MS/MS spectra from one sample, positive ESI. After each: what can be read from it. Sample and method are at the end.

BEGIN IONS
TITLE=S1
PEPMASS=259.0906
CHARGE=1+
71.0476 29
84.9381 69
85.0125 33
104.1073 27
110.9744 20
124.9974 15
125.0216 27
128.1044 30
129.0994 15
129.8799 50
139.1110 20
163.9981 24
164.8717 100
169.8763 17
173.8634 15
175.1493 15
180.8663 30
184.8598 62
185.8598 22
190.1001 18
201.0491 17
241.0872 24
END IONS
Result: Small ions: 104.1073 C5H14NO+. Possible markers: 104.1073 (choline). No formula scored well. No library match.

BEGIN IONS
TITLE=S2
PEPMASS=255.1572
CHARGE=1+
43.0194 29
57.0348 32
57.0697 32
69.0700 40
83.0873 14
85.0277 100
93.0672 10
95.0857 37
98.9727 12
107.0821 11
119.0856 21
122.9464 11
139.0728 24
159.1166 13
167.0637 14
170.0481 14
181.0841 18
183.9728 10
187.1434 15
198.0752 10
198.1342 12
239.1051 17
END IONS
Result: Small ions: 85.0277 C4H5O2+, 69.0700 C5H9+, 57.0697 C4H9+. No formula scored well. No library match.

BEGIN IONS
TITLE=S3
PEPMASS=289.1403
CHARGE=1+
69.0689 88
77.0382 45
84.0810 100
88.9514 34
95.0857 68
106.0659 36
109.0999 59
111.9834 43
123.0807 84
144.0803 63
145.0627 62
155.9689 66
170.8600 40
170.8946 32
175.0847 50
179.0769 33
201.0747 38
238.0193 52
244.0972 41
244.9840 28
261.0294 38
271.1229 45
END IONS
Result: Small ions: 144.0803 C10H10N+, 123.0807 C8H11O+, 95.0857 C7H11+, 84.0810 C5H10N+, 77.0382 C6H5+, 69.0689 C5H9+. Possible markers: 84.0810 (lysine or pipecolate immonium). No formula scored well. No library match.

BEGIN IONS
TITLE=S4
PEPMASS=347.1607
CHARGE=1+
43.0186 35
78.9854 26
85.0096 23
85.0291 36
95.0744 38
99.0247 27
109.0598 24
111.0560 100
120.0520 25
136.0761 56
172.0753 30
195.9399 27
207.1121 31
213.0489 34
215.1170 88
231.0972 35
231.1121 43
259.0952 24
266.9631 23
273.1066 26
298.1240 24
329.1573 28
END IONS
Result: Small ions: 136.0761 C8H10NO+, 111.0560 C5H7N2O+, 85.0291 C4H5O2+, 43.0186 C2H3O+. Possible markers: 136.0761 (tyrosine immonium). No formula scored well. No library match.

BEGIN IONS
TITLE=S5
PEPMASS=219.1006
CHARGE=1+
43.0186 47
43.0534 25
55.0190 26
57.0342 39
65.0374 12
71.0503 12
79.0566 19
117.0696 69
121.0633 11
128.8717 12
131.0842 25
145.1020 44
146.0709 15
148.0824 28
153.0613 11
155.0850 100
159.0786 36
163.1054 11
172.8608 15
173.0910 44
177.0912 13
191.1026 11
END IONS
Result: Composition C13H15O3+; not identified further.

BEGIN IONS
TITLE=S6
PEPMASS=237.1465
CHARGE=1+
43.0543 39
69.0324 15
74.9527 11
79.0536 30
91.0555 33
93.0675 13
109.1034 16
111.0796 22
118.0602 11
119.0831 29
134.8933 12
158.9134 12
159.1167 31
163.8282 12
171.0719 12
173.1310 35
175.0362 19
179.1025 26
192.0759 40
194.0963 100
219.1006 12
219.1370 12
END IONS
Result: Mass differences fit H2O to 219.1370, CH2O2 + H2O to 173.1310. Small ions: 159.1167 C12H15+, 79.0536 C6H7+, 43.0543 C3H7+. No formula scored well. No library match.

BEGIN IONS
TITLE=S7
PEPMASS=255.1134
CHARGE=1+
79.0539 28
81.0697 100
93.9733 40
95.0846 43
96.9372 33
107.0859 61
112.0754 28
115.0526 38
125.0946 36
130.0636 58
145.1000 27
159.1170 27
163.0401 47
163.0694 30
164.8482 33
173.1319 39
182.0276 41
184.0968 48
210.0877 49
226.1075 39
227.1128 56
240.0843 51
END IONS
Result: Small ions: 173.1319 C13H17+, 159.1170 C12H15+, 107.0859 C8H11+, 95.0846 C7H11+, 81.0697 C6H9+, 79.0539 C6H7+. No formula scored well. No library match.

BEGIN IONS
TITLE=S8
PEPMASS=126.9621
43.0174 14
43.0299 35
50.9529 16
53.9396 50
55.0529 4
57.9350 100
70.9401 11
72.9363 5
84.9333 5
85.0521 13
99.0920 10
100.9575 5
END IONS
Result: Reads as inorganic or metal-containing ion.

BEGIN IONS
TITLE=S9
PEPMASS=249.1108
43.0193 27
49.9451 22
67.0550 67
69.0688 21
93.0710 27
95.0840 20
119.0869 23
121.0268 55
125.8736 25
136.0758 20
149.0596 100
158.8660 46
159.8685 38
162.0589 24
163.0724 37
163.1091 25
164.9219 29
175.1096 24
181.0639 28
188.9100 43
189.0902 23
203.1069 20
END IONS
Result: Tentative composition C14H17O4+. Much of the strong signal is not assigned to this ion.

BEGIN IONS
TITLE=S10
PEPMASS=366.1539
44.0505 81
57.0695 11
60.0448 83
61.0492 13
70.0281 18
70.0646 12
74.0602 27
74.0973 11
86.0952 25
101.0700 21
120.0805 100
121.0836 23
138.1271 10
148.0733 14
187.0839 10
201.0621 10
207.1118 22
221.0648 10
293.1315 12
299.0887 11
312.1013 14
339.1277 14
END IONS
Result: Tentative composition C18H24NO7+.
Peak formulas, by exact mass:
221.0648 = C8H13O7+
138.1271 = C9H16N+
120.0805 = C8H10N+
74.0973 = C4H12N+
74.0602 = C3H8NO+
70.0646 = C4H8N+
70.0281 = C3H4NO+
60.0448 = C2H6NO+
57.0695 = C4H9+

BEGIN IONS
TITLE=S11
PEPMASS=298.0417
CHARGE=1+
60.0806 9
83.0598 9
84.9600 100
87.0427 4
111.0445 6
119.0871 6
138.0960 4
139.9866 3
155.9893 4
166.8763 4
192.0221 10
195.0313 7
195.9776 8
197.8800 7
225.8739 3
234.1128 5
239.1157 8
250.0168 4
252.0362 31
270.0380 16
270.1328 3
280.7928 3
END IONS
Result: Mass differences fit CH2O2 to 252.0362. Small ions: 83.0598 C4H7N2+, 60.0806 C3H10N+. No formula scored well. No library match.

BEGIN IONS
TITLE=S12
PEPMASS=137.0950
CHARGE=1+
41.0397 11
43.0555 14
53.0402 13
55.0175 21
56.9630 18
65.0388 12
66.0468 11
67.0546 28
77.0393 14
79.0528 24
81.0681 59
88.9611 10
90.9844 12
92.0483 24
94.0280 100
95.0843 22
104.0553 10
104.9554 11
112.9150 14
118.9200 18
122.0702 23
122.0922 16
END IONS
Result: Tentative composition C9H13O+. This spectrum alone may not be enough to confirm it. Much of the strong signal is not assigned to this ion.

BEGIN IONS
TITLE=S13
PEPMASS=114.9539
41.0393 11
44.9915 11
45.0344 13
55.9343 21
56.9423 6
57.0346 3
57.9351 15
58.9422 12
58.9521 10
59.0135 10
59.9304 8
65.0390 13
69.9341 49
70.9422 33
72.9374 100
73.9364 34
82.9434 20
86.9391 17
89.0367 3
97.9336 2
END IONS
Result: Reads as inorganic or metal-containing ion.

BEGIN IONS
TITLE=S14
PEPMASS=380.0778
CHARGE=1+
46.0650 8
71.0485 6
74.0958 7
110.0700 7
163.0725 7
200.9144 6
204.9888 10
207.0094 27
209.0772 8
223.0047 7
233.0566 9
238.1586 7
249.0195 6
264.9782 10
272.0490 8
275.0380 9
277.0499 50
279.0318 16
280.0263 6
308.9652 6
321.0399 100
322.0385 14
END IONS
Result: Small ions: 74.0958 C4H12N+, 46.0650 C2H8N+. No formula scored well. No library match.

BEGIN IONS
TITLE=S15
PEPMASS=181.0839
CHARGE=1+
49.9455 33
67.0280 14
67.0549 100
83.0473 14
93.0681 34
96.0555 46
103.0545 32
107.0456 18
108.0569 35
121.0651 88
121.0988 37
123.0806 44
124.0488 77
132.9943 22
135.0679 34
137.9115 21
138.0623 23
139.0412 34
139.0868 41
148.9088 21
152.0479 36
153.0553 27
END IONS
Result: Small ions: 139.0868 C7H11N2O+, 96.0555 C4H6N3+, 67.0549 C5H7+. No formula scored well. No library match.

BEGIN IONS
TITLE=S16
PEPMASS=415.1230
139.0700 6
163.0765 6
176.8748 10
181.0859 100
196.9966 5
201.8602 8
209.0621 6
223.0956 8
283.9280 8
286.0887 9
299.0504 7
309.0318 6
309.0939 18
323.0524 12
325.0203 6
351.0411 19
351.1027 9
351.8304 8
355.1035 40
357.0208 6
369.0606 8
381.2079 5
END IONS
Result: Mass differences fit C2H4O2 to 355.1035. Candidate ion formulas, none certain: C20H20FN4O3S+ (score 0.89, explains 69%). Top candidate: [M+H]+ of C20H19FN4O3S. Assuming C20H20FN4O3S+: main product ions: 309.0318 C16H9N2O3S+, 286.0887 C16H16NO2S+, 223.0956 C13H16FS+, 209.0621 C11H13O2S+, 181.0859 C10H13O3+, 163.0765 C7H12FO3+, 139.0700 C4H12FN2S+. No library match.

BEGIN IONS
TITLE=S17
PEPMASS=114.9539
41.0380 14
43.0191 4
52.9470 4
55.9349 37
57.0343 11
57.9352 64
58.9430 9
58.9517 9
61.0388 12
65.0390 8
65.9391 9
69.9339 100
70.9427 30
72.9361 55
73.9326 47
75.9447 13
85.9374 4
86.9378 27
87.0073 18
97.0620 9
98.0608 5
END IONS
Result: Reads as inorganic or metal-containing ion.

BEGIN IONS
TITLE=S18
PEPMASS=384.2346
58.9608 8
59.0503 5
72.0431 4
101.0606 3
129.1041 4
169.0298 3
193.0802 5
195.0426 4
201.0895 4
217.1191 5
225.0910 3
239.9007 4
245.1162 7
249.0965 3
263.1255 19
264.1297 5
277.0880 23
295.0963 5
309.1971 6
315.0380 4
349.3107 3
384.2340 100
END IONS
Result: No formula scored well. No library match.

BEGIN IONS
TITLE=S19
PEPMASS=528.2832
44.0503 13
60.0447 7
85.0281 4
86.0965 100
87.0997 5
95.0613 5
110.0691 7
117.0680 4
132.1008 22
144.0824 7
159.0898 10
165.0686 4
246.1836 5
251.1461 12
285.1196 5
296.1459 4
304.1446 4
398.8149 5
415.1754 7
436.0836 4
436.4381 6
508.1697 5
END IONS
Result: Small ions: 86.0965 C5H12N+, 60.0447 C2H6NO+. Possible markers: 86.0965 (leucine or isoleucine immonium). No formula scored well. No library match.

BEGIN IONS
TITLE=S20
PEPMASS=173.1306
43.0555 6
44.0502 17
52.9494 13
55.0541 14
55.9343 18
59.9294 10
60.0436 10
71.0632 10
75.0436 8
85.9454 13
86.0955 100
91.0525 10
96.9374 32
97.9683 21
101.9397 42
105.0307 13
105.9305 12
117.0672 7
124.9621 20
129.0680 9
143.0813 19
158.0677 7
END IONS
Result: Small ions: 55.0541 C4H7+, 44.0502 C2H6N+. No formula scored well. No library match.

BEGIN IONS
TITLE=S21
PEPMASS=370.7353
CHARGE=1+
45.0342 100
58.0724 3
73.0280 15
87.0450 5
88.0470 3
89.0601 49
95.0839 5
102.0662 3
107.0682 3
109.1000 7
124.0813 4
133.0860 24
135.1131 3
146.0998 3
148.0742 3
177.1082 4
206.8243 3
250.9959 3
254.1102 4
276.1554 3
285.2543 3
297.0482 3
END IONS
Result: Small ions: 133.0860 C6H13O3+, 89.0601 C4H9O2+, 73.0280 C3H5O2+, 45.0342 C2H5O+. Possible markers: 133.0860 (polyethylene glycol unit), 89.0601 (polyethylene glycol unit). No formula scored well. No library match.

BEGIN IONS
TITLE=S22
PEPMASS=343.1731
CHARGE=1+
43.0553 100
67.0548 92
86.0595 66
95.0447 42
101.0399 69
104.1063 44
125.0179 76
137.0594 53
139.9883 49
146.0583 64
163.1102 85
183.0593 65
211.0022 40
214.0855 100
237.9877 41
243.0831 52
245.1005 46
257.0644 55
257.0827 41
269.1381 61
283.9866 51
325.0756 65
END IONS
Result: Mass differences fit C6H12O6 to 163.1102. Small ions: 104.1063 C5H14NO+, 86.0595 C4H8NO+, 67.0548 C5H7+. Possible markers: 104.1063 (choline). No formula scored well. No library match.

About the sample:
Organism: Homo sapiens
Mass spectrometer: 6545 Q-TOF LC/MS
Study: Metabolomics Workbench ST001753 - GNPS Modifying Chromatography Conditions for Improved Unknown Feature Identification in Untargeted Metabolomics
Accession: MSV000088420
